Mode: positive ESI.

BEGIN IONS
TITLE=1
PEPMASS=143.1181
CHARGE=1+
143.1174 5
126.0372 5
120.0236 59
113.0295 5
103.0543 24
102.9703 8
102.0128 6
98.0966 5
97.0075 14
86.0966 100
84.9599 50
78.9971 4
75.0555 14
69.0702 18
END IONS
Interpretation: C7H15N2O+; most likely C7H14N2O as [M+H]+. No structure assigned. Some main peaks are unassigned, so the spectrum may be mixed. RT = 33 s

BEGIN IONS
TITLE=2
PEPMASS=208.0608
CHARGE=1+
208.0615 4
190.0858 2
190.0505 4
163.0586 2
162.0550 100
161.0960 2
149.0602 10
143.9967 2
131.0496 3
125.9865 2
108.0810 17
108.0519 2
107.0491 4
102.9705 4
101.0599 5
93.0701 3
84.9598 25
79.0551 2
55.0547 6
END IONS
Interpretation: C10H10NO4+; most likely C10H9NO4 as [M+H]+. No structure assigned. RT = 41 s.
Assigned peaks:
55.0547 C4H7+ (loss of C6H3NO4)
108.0810 C7H10N+ (loss of C3O4)
149.0602 C9H9O2+ (loss of CHNO2)
162.0550 C9H8NO2+ (loss of CH2O2)
208.0615 C10H10NO4+ precursor

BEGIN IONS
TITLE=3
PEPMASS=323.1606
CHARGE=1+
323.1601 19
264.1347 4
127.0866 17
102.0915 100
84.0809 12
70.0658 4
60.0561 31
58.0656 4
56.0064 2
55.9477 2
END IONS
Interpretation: Low-mass fragments fit 127.0866 C6H11N2O+, 102.0915 C5H12NO+, 84.0809 C5H10N+. No formula scored well. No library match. RT = 42 s

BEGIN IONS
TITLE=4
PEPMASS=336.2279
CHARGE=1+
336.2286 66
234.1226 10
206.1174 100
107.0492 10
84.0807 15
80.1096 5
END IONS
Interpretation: C18H30N3O3+; most likely C18H29N3O3 as [M+H]+. No structure assigned. Class: Phenols. A better scan would help confirm this. RT = 127 s.
Assigned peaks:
84.0807 C5H10N+
107.0492 C7H7O+
206.1174 C12H16NO2+ (loss of C6H14N2O)
336.2286 C18H30N3O3+ precursor
Structure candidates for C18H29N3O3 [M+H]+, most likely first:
CC(=O)NCCCCNCCCNC(=O)CCc1ccc(O)cc1 (in silico) (0.20)
something else (0.80)

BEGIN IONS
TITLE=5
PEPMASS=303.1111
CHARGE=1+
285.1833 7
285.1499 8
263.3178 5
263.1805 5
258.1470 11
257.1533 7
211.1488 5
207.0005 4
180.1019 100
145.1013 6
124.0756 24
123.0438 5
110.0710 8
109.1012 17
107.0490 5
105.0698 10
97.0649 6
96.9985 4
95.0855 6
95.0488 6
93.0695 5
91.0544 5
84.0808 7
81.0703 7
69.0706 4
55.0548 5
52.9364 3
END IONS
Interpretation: Low-mass fragments fit 145.1013 C11H13+, 124.0756 C7H10NO+, 110.0710 C5H8N3+, 109.1012 C8H13+, 105.0698 C8H9+, 97.0649 C6H9O+, 95.0855 C7H11+, 91.0544 C7H7+, 84.0808 C5H10N+, 81.0703 C6H9+, 55.0548 C4H7+. No formula scored well. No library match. RT = 203 s

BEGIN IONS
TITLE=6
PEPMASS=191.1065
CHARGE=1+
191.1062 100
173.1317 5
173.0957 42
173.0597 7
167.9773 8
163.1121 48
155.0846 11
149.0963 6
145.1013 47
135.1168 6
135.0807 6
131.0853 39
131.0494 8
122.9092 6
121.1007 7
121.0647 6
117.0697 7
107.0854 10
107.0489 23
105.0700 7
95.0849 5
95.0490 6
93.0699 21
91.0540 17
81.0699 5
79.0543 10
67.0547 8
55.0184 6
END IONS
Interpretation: Mass differences fit H2O to 173.0957, CO to 163.1121, CH2O2 to 145.1013, C2H4O2 to 131.0853. Low-mass fragments fit 163.1121 C11H15O+, 149.0963 C10H13O+, 145.1013 C11H13+, 135.1168 C10H15+, 135.0807 C9H11O+, 131.0853 C10H11+, 121.1007 C9H13+, 121.0647 C8H9O+, 117.0697 C9H9+, 107.0854 C8H11+, 105.0700 C8H9+, 95.0849 C7H11+, 95.0490 C6H7O+, 93.0699 C7H9+, 91.0540 C7H7+, 81.0699 C6H9+, 79.0543 C6H7+, 67.0547 C5H7+, 55.0184 C3H3O+. No formula scored well. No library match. RT = 206 s

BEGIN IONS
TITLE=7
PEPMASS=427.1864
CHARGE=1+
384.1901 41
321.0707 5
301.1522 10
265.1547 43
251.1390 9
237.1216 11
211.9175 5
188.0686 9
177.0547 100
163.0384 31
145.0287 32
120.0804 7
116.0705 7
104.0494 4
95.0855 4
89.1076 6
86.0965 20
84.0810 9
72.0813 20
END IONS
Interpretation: C23H27N2O6+; most likely C23H26N2O6 as [M+H]+. No structure assigned. RT = 210 s.
Assigned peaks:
72.0813 C4H10N+
84.0810 C5H10N+
86.0965 C5H12N+
89.1076 C4H13N2+
95.0855 C7H11+
104.0494 C7H6N+
116.0705 C5H10NO2+
120.0804 C8H10N+
145.0287 C9H5O2+
163.0384 C9H7O3+
177.0547 C10H9O3+
251.1390 C13H19N2O3+ (loss of C10H8O3)
265.1547 C14H21N2O3+ (loss of C9H6O3)
Structure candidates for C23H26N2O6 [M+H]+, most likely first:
COc1cc(C=CC(=O)N(CCCCN)C(=O)C=Cc2ccc(O)c(O)c2)ccc1O (in silico) (0.07)
COc1cc(C=CC(=O)NCCCCNC(=O)C=Cc2ccc(O)c(O)c2)ccc1O (in silico) (0.06)
something else (0.87)

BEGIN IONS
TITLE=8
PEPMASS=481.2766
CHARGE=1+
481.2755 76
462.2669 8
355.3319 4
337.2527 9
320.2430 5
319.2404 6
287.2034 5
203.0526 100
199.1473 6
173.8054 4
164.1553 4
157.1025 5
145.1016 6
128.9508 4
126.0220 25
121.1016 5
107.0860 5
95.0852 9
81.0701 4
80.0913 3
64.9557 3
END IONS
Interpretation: C24H42NaO8+; most likely C24H42O8 as [M+Na]+. No structure assigned. RT = 314 s.
Assigned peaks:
81.0701 C6H9+
95.0852 C7H11+
107.0860 C8H11+
121.1016 C9H13+
145.1016 C11H13+
199.1473 C15H19+
203.0526 C6H12NaO6+
481.2755 C24H42NaO8+ precursor

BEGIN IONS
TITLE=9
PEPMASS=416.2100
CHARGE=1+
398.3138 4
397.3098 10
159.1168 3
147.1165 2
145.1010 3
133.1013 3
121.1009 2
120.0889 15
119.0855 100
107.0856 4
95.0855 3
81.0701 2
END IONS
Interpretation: Low-mass fragments fit 119.0855 C9H11+. Candidate ion formulas, none certain: C23H31ClN3O2+ (score 0.43, explains 88%); C20H34NO6S+ (score 0.12, explains 79%). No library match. RT = 350 s

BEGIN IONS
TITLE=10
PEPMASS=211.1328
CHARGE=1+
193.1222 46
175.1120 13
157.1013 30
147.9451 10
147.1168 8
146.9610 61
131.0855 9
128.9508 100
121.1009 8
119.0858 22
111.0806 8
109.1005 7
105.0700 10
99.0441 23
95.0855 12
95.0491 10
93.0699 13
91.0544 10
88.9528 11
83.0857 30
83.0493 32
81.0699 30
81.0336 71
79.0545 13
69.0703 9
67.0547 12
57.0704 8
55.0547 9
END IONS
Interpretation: C12H19O3+; most likely C12H18O3 as [M+H]+. No structure assigned. RT = 366 s.
Assigned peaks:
55.0547 C4H7+ (loss of C8H12O3)
57.0704 C4H9+ (loss of C8H10O3)
67.0547 C5H7+ (loss of C7H12O3)
69.0703 C5H9+ (loss of C7H10O3)
79.0545 C6H7+ (loss of C6H12O3)
81.0336 C5H5O+ (loss of C7H14O2)
81.0699 C6H9+ (loss of C6H10O3)
83.0493 C5H7O+ (loss of C7H12O2)
83.0857 C6H11+ (loss of C6H8O3)
91.0544 C7H7+ (loss of C5H12O3)
93.0699 C7H9+ (loss of C5H10O3)
95.0491 C6H7O+ (loss of C6H12O2)
95.0855 C7H11+ (loss of C5H8O3)
99.0441 C5H7O2+ (loss of C7H12O)
105.0700 C8H9+ (loss of C4H10O3)
109.1005 C8H13+ (loss of C4H6O3)
111.0806 C7H11O+ (loss of C5H8O2)
119.0858 C9H11+ (loss of C3H8O3)
121.1009 C9H13+ (loss of C3H6O3)
131.0855 C10H11+ (loss of C2H8O3)
147.1168 C11H15+ (loss of CH2O2 + H2O)
157.1013 C12H13+ (loss of 3 H2O)
175.1120 C12H15O+ (loss of 2 H2O)
193.1222 C12H17O2+ (loss of H2O)
Structure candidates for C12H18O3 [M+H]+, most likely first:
2-furan-octanoic acid, O=C(O)CCCCCCCc1ccco1 (0.36)
something else (0.64)

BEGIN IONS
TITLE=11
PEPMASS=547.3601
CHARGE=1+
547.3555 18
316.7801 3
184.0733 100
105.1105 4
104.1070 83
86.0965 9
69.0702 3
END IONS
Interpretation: Tentatively the lipid LPC 20:3 (C28H52NO7P, [M+H]+). What was isolated is the M+1 isotope of that ion. RT = 376 s

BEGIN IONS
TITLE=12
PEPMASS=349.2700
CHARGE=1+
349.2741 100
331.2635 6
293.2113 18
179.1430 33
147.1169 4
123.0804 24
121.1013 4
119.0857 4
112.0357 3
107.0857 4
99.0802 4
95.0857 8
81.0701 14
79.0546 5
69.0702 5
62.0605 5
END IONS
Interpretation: Low-mass fragments fit 147.1169 C11H15+, 123.0804 C8H11O+, 121.1013 C9H13+, 119.0857 C9H11+, 107.0857 C8H11+, 95.0857 C7H11+, 81.0701 C6H9+, 79.0546 C6H7+, 69.0702 C5H9+, 62.0605 C2H8NO+. No formula scored well. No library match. RT = 421 s

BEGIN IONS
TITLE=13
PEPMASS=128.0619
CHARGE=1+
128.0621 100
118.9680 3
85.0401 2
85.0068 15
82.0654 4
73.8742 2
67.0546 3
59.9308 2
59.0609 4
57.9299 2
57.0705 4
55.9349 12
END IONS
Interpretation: Low-mass fragments fit 67.0546 C5H7+. No formula scored well. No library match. RT = 428 s

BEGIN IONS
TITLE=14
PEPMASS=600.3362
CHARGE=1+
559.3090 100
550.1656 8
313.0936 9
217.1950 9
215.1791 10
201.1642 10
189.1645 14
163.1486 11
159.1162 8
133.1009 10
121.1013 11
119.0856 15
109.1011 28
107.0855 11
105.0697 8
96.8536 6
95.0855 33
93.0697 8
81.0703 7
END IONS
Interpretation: Low-mass fragments fit 163.1486 C12H19+, 159.1162 C12H15+, 133.1009 C10H13+, 121.1013 C9H13+, 119.0856 C9H11+, 109.1011 C8H13+, 107.0855 C8H11+, 105.0697 C8H9+, 95.0855 C7H11+, 93.0697 C7H9+, 81.0703 C6H9+. Candidate ion formulas, none certain: C30H50NO11+ (score 0.46, explains 92%). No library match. RT = 428 s

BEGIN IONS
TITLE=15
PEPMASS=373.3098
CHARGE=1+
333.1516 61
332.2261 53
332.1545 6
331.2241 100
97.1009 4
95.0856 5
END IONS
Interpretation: Best ion formula, uncertain: C25H41O2+. Another ion of the same compound would help confirm this. Some main peaks are unassigned, so the spectrum may be mixed. RT = 450 s

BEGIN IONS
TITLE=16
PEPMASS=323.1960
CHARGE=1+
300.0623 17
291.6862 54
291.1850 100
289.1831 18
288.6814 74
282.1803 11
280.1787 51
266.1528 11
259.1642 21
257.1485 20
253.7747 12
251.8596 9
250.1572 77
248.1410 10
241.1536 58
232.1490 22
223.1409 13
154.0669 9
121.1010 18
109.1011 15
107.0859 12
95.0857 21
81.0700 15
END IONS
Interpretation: Low-mass fragments fit 121.1010 C9H13+, 109.1011 C8H13+, 107.0859 C8H11+, 95.0857 C7H11+, 81.0700 C6H9+. No formula scored well. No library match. RT = 451 s

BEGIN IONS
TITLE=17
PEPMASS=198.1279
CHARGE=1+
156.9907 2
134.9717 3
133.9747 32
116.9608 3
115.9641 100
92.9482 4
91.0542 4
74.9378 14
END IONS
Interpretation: Best ion formula, uncertain: C14H16N+. A better scan would help confirm this. Some main peaks are unassigned, so the spectrum may be mixed. RT = 713 s

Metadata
Organism: Mus musculus
Acquired on: Q Exactive
Study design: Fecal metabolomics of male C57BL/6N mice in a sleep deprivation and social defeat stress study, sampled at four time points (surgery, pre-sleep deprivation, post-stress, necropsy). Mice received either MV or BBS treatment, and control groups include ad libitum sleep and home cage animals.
Sample: treatment: MV; time: necropsy; material: stool; method: C18 reverse phase, positive mode, Q Exactive; strain: C57BL/6N; sleep: sleep deprivation; extract: methanol-water (1:1); latitude and longitude as deposited: 42.06 N, 87.67 W
Project: ONR Primary - Stool
